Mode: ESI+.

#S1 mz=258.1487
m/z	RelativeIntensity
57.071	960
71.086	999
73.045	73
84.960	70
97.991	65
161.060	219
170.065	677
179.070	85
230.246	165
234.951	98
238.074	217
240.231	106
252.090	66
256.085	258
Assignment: Best ion formula, uncertain: C16H20NO2+. Confidence 0.58. tR 6.5 min.
Peak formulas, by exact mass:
- m/z 161.060 C10H9O2+
- m/z 71.086 C5H11+
- m/z 57.071 C4H9+

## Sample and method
MS platform: Q Exactive Plus
Material: backyard soil
Method: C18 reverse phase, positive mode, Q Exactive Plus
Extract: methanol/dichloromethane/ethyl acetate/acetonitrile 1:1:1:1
State: OK
Setting: city: Oklahoma City
Title: Universtiy of Oklahoma USA soils 2019
